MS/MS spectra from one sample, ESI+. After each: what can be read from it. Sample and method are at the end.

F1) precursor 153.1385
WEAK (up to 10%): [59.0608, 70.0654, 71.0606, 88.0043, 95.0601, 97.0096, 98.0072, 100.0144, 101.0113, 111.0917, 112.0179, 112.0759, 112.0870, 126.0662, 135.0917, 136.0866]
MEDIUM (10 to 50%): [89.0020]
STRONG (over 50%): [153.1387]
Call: Best ion formula, uncertain: C9H17N2+. Elutes at 433 s.

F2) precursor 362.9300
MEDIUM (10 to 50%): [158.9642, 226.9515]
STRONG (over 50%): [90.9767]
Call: Probably not a sample metabolite as such: salt cluster ion, C2H9O10SNa6+. Elutes at 421 s.

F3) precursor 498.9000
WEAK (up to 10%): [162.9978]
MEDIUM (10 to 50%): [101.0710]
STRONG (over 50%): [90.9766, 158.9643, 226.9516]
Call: Probably not a sample metabolite as such: salt cluster ion, C7H3O10F6Na6+. Elutes at 438 s.

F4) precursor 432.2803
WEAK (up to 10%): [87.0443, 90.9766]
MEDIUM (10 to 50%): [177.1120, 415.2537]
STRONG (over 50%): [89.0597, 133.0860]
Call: Likely Nonaethylene glycol, OCCOCCOCCOCCOCCOCCOCCOCCOCCO (C18H38O10, [M+NH4]+). Elutes at 429 s.
Structure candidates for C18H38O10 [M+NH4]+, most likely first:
  Nonaethylene glycol, OCCOCCOCCOCCOCCOCCOCCOCCOCCO, p=88%
  none of these, p=12%
Peak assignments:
  415.2537: C18H39O10+ (loss of NH3)
  177.1120: C8H17O4+ (piece *CCOCCOCCOCCO)
  89.0597: C4H9O2+ (piece *CCOCCO)
  87.0443: C4H7O2+

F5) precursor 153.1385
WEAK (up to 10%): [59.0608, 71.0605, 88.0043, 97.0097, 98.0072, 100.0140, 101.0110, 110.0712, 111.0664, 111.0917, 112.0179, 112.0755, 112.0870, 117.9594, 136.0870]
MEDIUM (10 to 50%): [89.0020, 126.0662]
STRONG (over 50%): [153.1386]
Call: Best ion formula, uncertain: C9H17N2+. A better scan would help confirm this. Elutes at 422 s.

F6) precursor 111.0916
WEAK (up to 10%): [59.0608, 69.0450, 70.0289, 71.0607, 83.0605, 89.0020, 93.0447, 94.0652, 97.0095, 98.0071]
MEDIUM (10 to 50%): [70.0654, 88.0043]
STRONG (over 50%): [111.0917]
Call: Ion formula C6H11N2+; adduct and structure open. Elutes at 434 s.

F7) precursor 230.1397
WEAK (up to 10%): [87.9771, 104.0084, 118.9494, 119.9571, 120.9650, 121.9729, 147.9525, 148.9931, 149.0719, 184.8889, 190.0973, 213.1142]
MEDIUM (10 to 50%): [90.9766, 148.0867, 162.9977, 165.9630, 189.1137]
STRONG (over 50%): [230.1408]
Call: Best ion formula, uncertain: C12H16N5+. A better scan would help confirm this. Elutes at 426 s.

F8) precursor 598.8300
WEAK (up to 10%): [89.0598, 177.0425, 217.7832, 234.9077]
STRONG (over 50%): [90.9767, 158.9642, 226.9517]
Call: Likely inorganic or metal-containing ion. Elutes at 440 s.

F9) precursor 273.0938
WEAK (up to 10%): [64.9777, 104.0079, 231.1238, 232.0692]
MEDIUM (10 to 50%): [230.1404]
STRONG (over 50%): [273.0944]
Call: Best ion formula, uncertain: C10H18NaO7+. Another ion of the same compound would help confirm this. Elutes at 423 s.

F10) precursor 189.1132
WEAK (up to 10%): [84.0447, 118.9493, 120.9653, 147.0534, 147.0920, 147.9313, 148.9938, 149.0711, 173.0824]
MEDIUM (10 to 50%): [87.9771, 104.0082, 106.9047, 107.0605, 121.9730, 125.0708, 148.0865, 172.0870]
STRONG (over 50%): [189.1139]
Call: Best ion formula, uncertain: C10H13N4+. Elutes at 435 s.

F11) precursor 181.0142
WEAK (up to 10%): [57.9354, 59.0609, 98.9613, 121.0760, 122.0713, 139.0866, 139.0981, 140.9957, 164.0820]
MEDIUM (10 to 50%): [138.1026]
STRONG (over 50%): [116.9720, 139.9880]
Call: Probably not a sample metabolite as such: nickel adduct ion, NiC6H9N3+. Elutes at 438 s.

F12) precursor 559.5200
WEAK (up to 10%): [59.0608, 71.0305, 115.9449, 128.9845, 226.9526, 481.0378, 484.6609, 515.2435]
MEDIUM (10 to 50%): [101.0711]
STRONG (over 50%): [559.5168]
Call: Best ion formula, uncertain: C34H68N2NaO2+. Another ion of the same compound would help confirm this. Elutes at 438 s.

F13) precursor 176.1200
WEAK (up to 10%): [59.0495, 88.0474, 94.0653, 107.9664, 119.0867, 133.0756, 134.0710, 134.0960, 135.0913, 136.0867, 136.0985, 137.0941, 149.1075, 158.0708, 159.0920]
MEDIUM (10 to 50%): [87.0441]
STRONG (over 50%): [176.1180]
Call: Best ion formula, uncertain: C10H14N3+. Elutes at 426 s.

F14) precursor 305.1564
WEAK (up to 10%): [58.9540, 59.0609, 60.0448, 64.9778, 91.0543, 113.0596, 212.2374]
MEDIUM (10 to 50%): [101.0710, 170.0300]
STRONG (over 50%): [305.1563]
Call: Ion formula C12H26NaO7+; adduct and structure open. Another ion of the same compound would help confirm this. Elutes at 434 s.

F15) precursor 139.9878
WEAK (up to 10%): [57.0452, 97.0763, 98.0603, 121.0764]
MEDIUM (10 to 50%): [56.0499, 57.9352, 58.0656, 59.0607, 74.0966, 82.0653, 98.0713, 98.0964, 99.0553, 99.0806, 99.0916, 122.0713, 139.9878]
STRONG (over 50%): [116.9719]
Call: Unknown. Elutes at 434 s.

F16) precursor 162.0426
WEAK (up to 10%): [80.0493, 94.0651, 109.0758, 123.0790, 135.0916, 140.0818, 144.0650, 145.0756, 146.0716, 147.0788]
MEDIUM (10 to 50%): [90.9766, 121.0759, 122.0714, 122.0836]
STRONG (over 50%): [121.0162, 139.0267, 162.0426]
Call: No annotation. Elutes at 436 s.

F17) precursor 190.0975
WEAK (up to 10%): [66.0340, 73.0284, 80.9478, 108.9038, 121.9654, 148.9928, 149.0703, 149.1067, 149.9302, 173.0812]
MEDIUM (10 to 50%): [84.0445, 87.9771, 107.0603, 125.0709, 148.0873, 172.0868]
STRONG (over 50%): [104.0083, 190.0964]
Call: Best ion formula, uncertain: C10H12N3O+. Elutes at 440 s.

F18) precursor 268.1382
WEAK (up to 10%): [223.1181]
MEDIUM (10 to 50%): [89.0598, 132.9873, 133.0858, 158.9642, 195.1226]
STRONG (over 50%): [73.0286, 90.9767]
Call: Ion C10H22NO7+, likely [M+NH4]+ of C10H18O7; structure open. A better scan would help confirm this. Elutes at 430 s.
Structure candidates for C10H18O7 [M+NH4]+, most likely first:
  2-[2-[2-(2-formyloxyethoxy)ethoxy]ethoxy]ethyl formate, O=COCCOCCOCCOCCOC=O, p=32%
  O=CC(=O)OCCOCCOCCOCCO (in silico), p=4%
  none of these, p=64%
Peak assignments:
  223.1181: C9H19O6+ (loss of CH3NO)
  195.1226: C8H19O5+ (loss of C2H3NO2)
  89.0598: C4H9O2+
  73.0286: C3H5O2+

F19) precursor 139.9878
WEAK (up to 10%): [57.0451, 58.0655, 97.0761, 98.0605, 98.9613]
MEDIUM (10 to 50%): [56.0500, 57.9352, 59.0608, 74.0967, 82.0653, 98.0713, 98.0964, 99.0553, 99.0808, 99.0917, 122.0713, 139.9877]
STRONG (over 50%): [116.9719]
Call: Probably not a sample metabolite as such: nickel adduct ion, NiC4H6N2+. Elutes at 423 s.

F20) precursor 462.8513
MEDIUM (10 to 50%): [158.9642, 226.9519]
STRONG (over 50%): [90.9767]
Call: Probably not a sample metabolite as such: salt cluster ion, C4H8O10Cl2Na6K+. Elutes at 431 s.

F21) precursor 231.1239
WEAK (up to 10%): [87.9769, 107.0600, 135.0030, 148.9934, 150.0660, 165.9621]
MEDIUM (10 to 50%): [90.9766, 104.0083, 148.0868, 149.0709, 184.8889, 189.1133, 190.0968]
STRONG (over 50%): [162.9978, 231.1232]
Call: Ion formula C12H15N4O+; adduct and structure open. A better scan would help confirm this. Elutes at 441 s.

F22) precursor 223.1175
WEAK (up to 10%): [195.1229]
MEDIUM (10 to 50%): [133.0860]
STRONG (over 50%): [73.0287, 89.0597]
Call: [M+H]+ of C9H18O6; best candidate, uncertain: 2-[2-[2-(2-hydroxyethoxy)ethoxy]ethoxy]ethyl formate, O=COCCOCCOCCOCCO. Elutes at 430 s.
Structure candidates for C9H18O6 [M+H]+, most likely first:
  2-[2-[2-(2-hydroxyethoxy)ethoxy]ethoxy]ethyl formate, O=COCCOCCOCCOCCO, p=54%
  none of these, p=46%
Peak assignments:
  195.1229: C8H19O5+ (loss of CO)
  89.0597: C4H9O2+
  73.0287: C3H5O2+

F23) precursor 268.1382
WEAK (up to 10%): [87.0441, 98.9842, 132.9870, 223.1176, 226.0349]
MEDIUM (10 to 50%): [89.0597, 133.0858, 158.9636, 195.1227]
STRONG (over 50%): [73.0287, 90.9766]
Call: Ion C10H22NO7+, likely [M+NH4]+ of C10H18O7; structure open. A better scan would help confirm this. Elutes at 419 s.
Structure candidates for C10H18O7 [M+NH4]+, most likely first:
  2-[2-[2-(2-formyloxyethoxy)ethoxy]ethoxy]ethyl formate, O=COCCOCCOCCOCCOC=O, p=40%
  O=CC(=O)OCCOCCOCCOCCO (in silico), p=5%
  none of these, p=55%
Peak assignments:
  223.1176: C9H19O6+ (loss of CH3NO)
  195.1227: C8H19O5+ (loss of C2H3NO2)
  89.0597: C4H9O2+
  87.0441: C4H7O2+
  73.0287: C3H5O2+

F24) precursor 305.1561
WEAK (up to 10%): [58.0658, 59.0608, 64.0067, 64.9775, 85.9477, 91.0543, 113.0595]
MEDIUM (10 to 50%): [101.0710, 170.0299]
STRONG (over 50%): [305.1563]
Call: Best ion formula, uncertain: C12H26NaO7+. Another ion of the same compound would help confirm this. Elutes at 423 s.

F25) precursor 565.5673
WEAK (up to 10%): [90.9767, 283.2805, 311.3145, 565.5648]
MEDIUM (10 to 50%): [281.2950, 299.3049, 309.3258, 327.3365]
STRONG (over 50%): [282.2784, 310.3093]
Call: Likely N-[2-(hexadecanoylamino)ethyl]octadecanamide, CCCCCCCCCCCCCCCCCC(=O)NCCNC(=O)CCCCCCCCCCCCCCC or a close isomer (C36H72N2O2, [M+H]+). Elutes at 424 s.
Structure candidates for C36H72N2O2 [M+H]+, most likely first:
  N-[2-(hexadecanoylamino)ethyl]octadecanamide, CCCCCCCCCCCCCCCCCC(=O)NCCNC(=O)CCCCCCCCCCCCCCC, p=73%
  none of these, p=27%
Peak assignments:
  565.5648: C36H73N2O2+ precursor
  327.3365: C20H43N2O+
  310.3093: C20H40NO+
  309.3258: C20H41N2+
  299.3049: C18H39N2O+
  282.2784: C18H36NO+
  281.2950: C18H37N2+

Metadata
Source given for the study: environmental samples
MS platform: Q Exactive
Preparation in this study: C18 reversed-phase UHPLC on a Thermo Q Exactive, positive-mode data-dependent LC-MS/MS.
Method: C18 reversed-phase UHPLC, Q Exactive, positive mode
Study: EMP 500 Metabolomics
